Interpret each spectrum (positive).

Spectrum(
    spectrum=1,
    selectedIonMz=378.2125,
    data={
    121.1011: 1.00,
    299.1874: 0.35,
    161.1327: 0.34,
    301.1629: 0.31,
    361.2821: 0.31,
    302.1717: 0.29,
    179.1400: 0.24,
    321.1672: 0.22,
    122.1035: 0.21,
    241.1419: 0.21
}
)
Ion formula probably C17H32NO8+. Observed at 277 s.
Candidates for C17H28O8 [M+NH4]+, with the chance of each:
C=CC(C)(CCC=C(CO)C(=O)OC)OC1OC(C)C(O)C(O)C1O 0.15
COC(=O)CC(OC1OC(COC(C)=O)C(C)C(C)C1C)C(=O)OC 0.08
C=CC(C)(CCC=C(C)C(=O)OC)OC1OC(CO)C(O)C(O)C1O 0.06
other 0.71
Peaks:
301.1629 = C15H25O6+ (C2H7NO2 lost)
241.1419 = C13H21O4+
161.1327 = C12H17+
121.1011 = C9H13+

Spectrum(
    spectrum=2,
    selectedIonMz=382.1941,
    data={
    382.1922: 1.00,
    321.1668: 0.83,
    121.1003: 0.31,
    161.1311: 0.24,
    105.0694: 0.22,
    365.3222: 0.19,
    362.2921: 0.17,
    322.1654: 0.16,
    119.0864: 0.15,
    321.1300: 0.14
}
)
Low-mass fragments fit 121.1003 C9H13+, 105.0694 C8H9+. No formula scored well. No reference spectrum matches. Observed at 279 s.

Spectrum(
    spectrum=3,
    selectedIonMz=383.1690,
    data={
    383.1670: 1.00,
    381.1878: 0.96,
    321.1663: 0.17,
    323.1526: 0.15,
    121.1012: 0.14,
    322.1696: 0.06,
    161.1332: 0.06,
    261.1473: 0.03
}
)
Ion formula probably C17H28NaO8+. This scan alone may not settle the call. Observed at 277 s.

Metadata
Organism: Homo sapiens
MS platform: maXis impact HD
This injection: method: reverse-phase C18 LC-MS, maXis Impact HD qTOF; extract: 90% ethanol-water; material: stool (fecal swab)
Study: American Gut Phase 1 - Metabolomics
